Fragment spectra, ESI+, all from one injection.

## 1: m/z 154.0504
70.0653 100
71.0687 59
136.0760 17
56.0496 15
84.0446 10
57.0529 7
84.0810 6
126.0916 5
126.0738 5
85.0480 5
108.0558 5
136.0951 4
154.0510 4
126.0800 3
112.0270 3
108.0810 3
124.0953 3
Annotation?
Best ion formula, uncertain: C7H8NO3+. Collision energy 40.
Peaks:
- m/z 56.0496 C3H6N+ (C4H2O3 lost)
- m/z 70.0653 C4H8N+ (C3O3 lost)
- m/z 84.0446 C4H6NO+ (C3H2O2 lost)
- m/z 154.0510 precursor

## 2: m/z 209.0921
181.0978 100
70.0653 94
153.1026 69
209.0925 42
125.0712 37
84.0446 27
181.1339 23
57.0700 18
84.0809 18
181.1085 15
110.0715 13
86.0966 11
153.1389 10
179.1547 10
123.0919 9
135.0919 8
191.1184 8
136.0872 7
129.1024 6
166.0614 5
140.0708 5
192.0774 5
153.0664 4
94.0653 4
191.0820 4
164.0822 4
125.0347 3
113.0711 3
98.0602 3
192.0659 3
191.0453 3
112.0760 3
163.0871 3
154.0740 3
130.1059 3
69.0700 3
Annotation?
[M+H]+ of C10H12N2O3; best candidate, uncertain: Kynurenine, Nc1ccccc1C(=O)CC(N)C(=O)O. Collision energy 30.
Candidates, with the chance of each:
- Kynurenine, Nc1ccccc1C(=O)CC(N)C(=O)O as [M+H]+ 0.60
- Cyclo(Pro-Glu), O=C(O)CCC1NC(=O)C2CCCN2C1=O as [M+H-H2O]+ 0.05
- something else 0.35
Peaks:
- m/z 57.0700 C4H9+
- m/z 70.0653 C4H8N+
- m/z 84.0446 C4H6NO+
- m/z 84.0809 C5H10N+
- m/z 94.0653 C6H8N+
- m/z 123.0919 C7H11N2+ (C3H2O3 lost)
- m/z 125.0712 C6H9N2O+ (C4H4O2 lost)
- m/z 135.0919 C8H11N2+ (C2H2O3 lost)
- m/z 140.0708 C7H10NO2+ (C3H3NO lost)
- m/z 153.0664 C7H9N2O2+ (C3H4O lost)
- m/z 153.1026 C8H13N2O+ (C2O2 lost)
- m/z 181.0978 C9H13N2O2+ (CO lost)
- m/z 209.0925 precursor

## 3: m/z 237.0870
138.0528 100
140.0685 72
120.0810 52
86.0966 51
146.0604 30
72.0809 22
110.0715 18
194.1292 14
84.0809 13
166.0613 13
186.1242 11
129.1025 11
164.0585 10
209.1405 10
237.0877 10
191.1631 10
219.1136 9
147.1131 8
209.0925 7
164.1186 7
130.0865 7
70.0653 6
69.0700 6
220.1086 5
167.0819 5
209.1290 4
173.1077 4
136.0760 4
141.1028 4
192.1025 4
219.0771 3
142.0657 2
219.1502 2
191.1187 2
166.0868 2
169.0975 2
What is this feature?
Composition C11H13N2O4+; not identified further. This scan alone may not settle the call. Collision energy 30.

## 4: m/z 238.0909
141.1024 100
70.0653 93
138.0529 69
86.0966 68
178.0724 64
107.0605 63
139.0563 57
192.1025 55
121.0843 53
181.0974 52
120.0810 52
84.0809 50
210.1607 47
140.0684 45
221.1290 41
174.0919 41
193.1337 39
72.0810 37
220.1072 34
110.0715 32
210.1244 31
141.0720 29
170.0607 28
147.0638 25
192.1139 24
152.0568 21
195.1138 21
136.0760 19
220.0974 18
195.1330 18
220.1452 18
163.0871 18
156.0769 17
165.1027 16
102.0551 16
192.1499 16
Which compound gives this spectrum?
Best ion formula, uncertain: C11H13N2O4+. What was isolated is the M+1 isotope of that ion. Collision energy 30.

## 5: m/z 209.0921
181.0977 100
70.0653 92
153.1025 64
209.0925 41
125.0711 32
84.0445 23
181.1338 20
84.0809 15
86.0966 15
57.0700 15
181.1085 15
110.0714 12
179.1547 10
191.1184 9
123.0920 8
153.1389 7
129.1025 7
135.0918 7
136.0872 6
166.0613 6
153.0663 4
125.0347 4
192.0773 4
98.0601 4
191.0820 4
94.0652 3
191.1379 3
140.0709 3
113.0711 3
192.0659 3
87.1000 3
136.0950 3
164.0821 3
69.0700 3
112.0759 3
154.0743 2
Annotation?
[M+H]+ of C10H12N2O3; best candidate, uncertain: Kynurenine, Nc1ccccc1C(=O)CC(N)C(=O)O. Collision energy 30.
Candidates, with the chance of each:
- Kynurenine, Nc1ccccc1C(=O)CC(N)C(=O)O as [M+H]+ 0.60
- Cyclo(Pro-Glu), O=C(O)CCC1NC(=O)C2CCCN2C1=O as [M+H-H2O]+ 0.05
- something else 0.35
Peaks:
- m/z 57.0700 C4H9+
- m/z 70.0653 C4H8N+
- m/z 84.0445 C4H6NO+
- m/z 84.0809 C5H10N+
- m/z 123.0920 C7H11N2+ (C3H2O3 lost)
- m/z 125.0711 C6H9N2O+ (C4H4O2 lost)
- m/z 135.0918 C8H11N2+ (C2H2O3 lost)
- m/z 153.0663 C7H9N2O2+ (C3H4O lost)
- m/z 153.1025 C8H13N2O+ (C2O2 lost)
- m/z 181.0977 C9H13N2O2+ (CO lost)
- m/z 209.0925 precursor

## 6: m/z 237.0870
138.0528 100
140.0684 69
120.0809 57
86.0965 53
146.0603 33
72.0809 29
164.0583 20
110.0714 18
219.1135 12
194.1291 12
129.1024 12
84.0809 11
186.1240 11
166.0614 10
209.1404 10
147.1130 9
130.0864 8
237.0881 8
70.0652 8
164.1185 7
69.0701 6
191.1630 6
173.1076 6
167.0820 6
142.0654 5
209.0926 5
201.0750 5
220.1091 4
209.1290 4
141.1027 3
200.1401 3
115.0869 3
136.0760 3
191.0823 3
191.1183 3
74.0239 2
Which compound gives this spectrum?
Composition C11H13N2O4+; not identified further. This scan alone may not settle the call. Collision energy 30.

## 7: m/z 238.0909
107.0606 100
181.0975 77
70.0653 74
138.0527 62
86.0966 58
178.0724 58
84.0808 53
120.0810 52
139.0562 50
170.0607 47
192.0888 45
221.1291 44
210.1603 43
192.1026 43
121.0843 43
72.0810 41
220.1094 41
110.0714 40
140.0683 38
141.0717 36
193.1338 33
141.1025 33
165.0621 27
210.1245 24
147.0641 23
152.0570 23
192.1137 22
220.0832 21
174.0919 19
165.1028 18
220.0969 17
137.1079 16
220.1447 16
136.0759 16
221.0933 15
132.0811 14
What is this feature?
Small ions: 136.0759 C8H10NO+, 132.0811 C9H10N+, 120.0810 C8H10N+, 110.0714 C5H8N3+, 86.0966 C5H12N+, 84.0808 C5H10N+, 72.0810 C4H10N+, 70.0653 C4H8N+. No formula scored well. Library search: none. Collision energy 30.

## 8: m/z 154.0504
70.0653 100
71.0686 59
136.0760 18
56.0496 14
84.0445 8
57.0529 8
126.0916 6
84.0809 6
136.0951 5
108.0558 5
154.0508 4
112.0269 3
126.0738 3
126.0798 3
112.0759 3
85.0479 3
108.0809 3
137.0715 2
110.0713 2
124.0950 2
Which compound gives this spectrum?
Best ion formula, uncertain: C7H8NO3+. Collision energy 40.
Peaks:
- m/z 56.0496 C3H6N+ (C4H2O3 lost)
- m/z 70.0653 C4H8N+ (C3O3 lost)
- m/z 84.0445 C4H6NO+ (C3H2O2 lost)
- m/z 154.0508 precursor

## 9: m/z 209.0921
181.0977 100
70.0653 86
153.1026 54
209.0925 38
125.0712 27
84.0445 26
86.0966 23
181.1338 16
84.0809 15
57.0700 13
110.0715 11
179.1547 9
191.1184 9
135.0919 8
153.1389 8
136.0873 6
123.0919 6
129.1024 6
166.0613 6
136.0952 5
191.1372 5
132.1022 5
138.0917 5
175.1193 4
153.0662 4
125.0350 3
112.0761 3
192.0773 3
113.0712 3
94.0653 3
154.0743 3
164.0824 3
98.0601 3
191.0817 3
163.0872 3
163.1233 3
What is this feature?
[M+H]+ of C10H12N2O3; best candidate, uncertain: Kynurenine, Nc1ccccc1C(=O)CC(N)C(=O)O. Collision energy 30.
Candidates, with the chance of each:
- Kynurenine, Nc1ccccc1C(=O)CC(N)C(=O)O as [M+H]+ 0.59
- Cyclo(Pro-Glu), O=C(O)CCC1NC(=O)C2CCCN2C1=O as [M+H-H2O]+ 0.05
- something else 0.36
Peaks:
- m/z 57.0700 C4H9+
- m/z 70.0653 C4H8N+
- m/z 84.0445 C4H6NO+
- m/z 84.0809 C5H10N+
- m/z 123.0919 C7H11N2+ (C3H2O3 lost)
- m/z 125.0712 C6H9N2O+ (C4H4O2 lost)
- m/z 135.0919 C8H11N2+ (C2H2O3 lost)
- m/z 138.0917 C8H12NO+ (C2HNO2 lost)
- m/z 153.0662 C7H9N2O2+ (C3H4O lost)
- m/z 153.1026 C8H13N2O+ (C2O2 lost)
- m/z 181.0977 C9H13N2O2+ (CO lost)
- m/z 209.0925 precursor

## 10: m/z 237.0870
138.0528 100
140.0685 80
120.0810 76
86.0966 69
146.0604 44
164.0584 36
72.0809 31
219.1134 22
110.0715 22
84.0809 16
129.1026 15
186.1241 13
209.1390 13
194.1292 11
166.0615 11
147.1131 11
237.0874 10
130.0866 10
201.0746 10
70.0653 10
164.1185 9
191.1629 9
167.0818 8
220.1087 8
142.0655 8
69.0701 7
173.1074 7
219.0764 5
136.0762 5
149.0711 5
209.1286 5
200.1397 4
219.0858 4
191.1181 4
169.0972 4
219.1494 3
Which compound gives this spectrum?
Best ion formula, uncertain: C11H13N2O4+. Collision energy 30.

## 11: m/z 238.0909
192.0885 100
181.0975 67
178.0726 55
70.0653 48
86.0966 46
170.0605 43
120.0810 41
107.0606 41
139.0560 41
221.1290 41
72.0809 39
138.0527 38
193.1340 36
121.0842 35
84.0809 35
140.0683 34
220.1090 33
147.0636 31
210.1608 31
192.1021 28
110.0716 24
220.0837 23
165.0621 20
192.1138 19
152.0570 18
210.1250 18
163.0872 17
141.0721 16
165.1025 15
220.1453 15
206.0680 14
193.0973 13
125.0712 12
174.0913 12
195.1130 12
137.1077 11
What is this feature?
Best ion formula, uncertain: C11H13N2O4+. What was isolated is the M+1 isotope of that ion. Collision energy 30.

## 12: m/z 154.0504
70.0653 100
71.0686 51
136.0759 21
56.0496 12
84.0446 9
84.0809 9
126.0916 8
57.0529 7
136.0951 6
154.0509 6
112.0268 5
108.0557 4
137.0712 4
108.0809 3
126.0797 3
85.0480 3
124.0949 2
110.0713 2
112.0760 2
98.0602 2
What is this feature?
Best ion formula, uncertain: C7H8NO3+. Collision energy 40.
Peaks:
- m/z 56.0496 C3H6N+ (C4H2O3 lost)
- m/z 70.0653 C4H8N+ (C3O3 lost)
- m/z 84.0446 C4H6NO+ (C3H2O2 lost)
- m/z 154.0509 precursor

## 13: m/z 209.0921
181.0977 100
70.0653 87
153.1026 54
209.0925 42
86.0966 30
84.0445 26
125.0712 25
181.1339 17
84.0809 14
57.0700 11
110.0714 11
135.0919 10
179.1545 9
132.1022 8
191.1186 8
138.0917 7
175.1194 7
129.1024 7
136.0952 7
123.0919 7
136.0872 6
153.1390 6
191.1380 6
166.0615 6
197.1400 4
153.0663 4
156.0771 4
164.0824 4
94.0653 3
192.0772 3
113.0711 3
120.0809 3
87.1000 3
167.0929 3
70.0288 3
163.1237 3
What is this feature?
[M+H]+ of C10H12N2O3; best candidate, uncertain: Kynurenine, Nc1ccccc1C(=O)CC(N)C(=O)O. Collision energy 30.
Candidates, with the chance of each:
- Kynurenine, Nc1ccccc1C(=O)CC(N)C(=O)O as [M+H]+ 0.59
- Cyclo(Pro-Glu), O=C(O)CCC1NC(=O)C2CCCN2C1=O as [M+H-H2O]+ 0.05
- something else 0.36
Peaks:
- m/z 57.0700 C4H9+
- m/z 70.0653 C4H8N+
- m/z 84.0445 C4H6NO+
- m/z 84.0809 C5H10N+
- m/z 123.0919 C7H11N2+ (C3H2O3 lost)
- m/z 125.0712 C6H9N2O+ (C4H4O2 lost)
- m/z 135.0919 C8H11N2+ (C2H2O3 lost)
- m/z 138.0917 C8H12NO+ (C2HNO2 lost)
- m/z 153.0663 C7H9N2O2+ (C3H4O lost)
- m/z 153.1026 C8H13N2O+ (C2O2 lost)
- m/z 181.0977 C9H13N2O2+ (CO lost)
- m/z 209.0925 precursor

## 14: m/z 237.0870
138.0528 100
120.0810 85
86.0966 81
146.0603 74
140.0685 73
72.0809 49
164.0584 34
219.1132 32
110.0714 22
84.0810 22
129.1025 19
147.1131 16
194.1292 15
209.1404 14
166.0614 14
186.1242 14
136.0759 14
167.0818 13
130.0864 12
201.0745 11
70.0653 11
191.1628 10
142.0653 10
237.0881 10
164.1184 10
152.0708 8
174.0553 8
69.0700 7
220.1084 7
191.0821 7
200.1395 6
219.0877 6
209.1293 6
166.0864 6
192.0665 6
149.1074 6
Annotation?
Composition C11H13N2O4+; not identified further. Collision energy 30.

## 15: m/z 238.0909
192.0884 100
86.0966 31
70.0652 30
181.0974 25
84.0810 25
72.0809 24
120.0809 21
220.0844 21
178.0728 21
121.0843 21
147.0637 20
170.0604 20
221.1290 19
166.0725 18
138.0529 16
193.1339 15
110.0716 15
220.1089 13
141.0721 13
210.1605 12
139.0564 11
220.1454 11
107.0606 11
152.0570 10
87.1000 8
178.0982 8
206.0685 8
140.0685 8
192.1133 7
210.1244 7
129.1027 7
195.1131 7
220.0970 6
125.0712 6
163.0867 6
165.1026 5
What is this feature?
Best ion formula, uncertain: C11H13N2O4+. What was isolated is the M+1 isotope of that ion. Collision energy 30.

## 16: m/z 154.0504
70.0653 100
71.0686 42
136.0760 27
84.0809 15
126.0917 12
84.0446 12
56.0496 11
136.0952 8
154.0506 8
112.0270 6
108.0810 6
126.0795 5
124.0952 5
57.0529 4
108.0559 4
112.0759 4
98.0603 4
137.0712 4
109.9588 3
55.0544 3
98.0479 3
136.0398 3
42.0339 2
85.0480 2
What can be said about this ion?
Best ion formula, uncertain: C7H8NO3+. Collision energy 40.
Peaks:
- m/z 56.0496 C3H6N+ (C4H2O3 lost)
- m/z 70.0653 C4H8N+ (C3O3 lost)
- m/z 84.0446 C4H6NO+ (C3H2O2 lost)
- m/z 154.0506 precursor

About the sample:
Sample origin: Bacteroides uniformis
Acquired on: Thermo Orbitrap Exploris 480
Study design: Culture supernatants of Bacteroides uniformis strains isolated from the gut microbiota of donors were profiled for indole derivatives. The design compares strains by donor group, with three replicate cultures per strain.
Material: culture supernatant
Medium: tryptic soy broth
Strain: strain H3
Sample metadata: chromatography: Reversed phase; CORTECS UPLC T3 (50 x 2.1mm, 1.6um); sample source: Human gut bacteria
Project: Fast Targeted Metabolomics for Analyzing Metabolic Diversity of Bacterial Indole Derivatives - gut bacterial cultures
